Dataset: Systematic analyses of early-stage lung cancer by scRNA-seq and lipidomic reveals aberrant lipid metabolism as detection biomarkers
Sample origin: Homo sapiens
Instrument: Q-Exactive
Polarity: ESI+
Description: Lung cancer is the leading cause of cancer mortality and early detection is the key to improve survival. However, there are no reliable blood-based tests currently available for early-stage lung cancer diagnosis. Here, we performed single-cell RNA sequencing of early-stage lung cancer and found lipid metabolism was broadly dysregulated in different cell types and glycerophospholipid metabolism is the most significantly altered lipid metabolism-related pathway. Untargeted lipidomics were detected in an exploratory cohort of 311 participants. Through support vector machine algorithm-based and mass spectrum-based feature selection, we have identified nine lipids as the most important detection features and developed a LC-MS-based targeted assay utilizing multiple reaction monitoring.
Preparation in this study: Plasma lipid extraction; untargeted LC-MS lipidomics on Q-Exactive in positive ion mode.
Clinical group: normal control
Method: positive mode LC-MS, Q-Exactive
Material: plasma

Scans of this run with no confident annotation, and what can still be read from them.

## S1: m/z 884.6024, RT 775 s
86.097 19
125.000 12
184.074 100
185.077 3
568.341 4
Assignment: Tentatively CCCCCC=CCC=CCCCCCCCCCC(=O)OC(COC(=O)CCCCCCC1C(O)CC(=O)C1C=CC(O)CCCCC)COP(=O)([O-])OCC[N+](C)(C)C or a related isomer (C48H86NO11P, [M+H]+). Likely class: Glycerophospholipids. Confidence 0.51.
Fragment ions: 568.341: C30H51NO7P+; 184.074: C5H15NO4P+; 125.000: C2H6O4P+; 86.097: C5H12N+

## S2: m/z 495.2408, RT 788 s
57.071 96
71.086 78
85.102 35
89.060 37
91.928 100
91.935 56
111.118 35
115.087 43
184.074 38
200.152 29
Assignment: By mass alone: 115.087 C5H11N2O+, 111.118 C8H15+, 89.060 C4H9O2+, 85.102 C6H13+, 71.086 C5H11+, 57.071 C4H9+. Commonly read as 89.060 (polyethylene glycol unit), though other structures fit. No confident formula. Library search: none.

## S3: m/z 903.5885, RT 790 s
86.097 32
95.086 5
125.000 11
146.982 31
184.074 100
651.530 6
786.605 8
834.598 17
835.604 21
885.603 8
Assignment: By mass alone: 95.086 C7H11+, 86.097 C5H12N+. No confident formula. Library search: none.

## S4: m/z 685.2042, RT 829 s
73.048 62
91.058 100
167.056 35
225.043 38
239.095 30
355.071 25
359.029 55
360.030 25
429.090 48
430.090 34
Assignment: Reads as siloxane background ion. Confidence 0.95.

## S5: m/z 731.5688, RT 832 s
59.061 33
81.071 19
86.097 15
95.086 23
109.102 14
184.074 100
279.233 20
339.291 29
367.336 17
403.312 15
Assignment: Likely the lipid SM 35:2;O3 (C40H79N2O7P, [M+H]+). This scan alone may not settle the call. Confidence 0.71.
Fragment ions: 403.312: C21H44N2O3P+; 339.291: C21H39O3+; 279.233: C18H31O2+; 184.074: C5H15NO4P+; 109.102: C8H13+; 95.086: C7H11+; 86.097: C5H12N+; 81.071: C6H9+; 59.061: C2H7N2+

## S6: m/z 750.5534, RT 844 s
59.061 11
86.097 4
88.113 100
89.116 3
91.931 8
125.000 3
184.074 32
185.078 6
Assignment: By mass alone: 88.113 C5H14N+, 59.061 C2H7N2+. No confident formula. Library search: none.

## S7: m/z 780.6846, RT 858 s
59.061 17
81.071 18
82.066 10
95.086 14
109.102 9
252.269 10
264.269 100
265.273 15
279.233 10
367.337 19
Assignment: By mass alone: 109.102 C8H13+, 95.086 C7H11+, 82.066 C5H8N+, 81.071 C6H9+, 59.061 C2H7N2+. No confident formula. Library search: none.

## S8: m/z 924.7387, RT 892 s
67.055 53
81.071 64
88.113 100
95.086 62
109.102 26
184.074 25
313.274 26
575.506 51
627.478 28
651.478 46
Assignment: By mass alone: 109.102 C8H13+, 95.086 C7H11+, 88.113 C5H14N+, 81.071 C6H9+, 67.055 C5H7+. No confident formula. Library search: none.

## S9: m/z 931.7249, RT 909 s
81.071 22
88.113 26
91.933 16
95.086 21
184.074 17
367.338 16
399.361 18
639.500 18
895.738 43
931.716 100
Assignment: By mass alone: 95.086 C7H11+, 88.113 C5H14N+, 81.071 C6H9+. No confident formula. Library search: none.

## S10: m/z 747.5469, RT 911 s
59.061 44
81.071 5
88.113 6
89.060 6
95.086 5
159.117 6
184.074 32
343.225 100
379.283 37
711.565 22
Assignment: By mass alone: 95.086 C7H11+, 89.060 C4H9O2+, 88.113 C5H14N+, 81.071 C6H9+, 59.061 C2H7N2+. No confident formula. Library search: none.

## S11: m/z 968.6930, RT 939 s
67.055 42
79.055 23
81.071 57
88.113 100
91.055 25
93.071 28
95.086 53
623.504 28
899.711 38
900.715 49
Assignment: By mass alone: 95.086 C7H11+, 93.071 C7H9+, 91.055 C7H7+, 88.113 C5H14N+, 81.071 C6H9+, 79.055 C6H7+, 67.055 C5H7+. Commonly read as 91.055 (benzyl or tropylium), though other structures fit. No confident formula. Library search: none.

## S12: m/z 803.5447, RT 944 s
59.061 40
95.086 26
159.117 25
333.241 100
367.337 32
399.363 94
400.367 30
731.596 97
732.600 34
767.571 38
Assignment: Mass differences fit HCl to 767.571. By mass alone: 95.086 C7H11+, 59.061 C2H7N2+. No confident formula. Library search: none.

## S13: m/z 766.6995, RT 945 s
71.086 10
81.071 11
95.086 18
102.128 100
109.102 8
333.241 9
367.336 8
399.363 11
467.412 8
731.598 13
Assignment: Ion formula probably C47H92NO6+. Confidence 0.89.
Fragment ions: 467.412: C29H55O4+; 399.363: C28H47O+; 367.336: C27H43+; 109.102: C8H13+; 95.086: C7H11+; 81.071: C6H9+; 71.086: C5H11+

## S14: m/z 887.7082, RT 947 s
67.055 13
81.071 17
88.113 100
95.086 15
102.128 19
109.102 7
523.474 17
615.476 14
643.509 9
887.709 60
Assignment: Composition C56H96NaO6+; not identified further. This ion alone may not settle the call.

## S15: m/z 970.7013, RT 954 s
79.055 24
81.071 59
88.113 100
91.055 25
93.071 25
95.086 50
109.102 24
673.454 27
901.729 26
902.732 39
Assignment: By mass alone: 109.102 C8H13+, 95.086 C7H11+, 93.071 C7H9+, 91.055 C7H7+, 88.113 C5H14N+, 81.071 C6H9+, 79.055 C6H7+. Commonly read as 91.055 (benzyl or tropylium), though other structures fit. No confident formula. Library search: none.

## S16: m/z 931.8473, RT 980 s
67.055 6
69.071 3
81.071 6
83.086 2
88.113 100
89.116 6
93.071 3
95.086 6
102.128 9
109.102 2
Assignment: By mass alone: 102.128 C6H16N+, 95.086 C7H11+, 88.113 C5H14N+, 81.071 C6H9+, 67.055 C5H7+. No confident formula. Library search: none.

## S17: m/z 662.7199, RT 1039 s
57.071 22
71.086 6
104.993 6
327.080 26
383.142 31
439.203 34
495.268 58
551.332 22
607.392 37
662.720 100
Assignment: By mass alone: 71.086 C5H11+, 57.071 C4H9+. No confident formula. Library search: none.
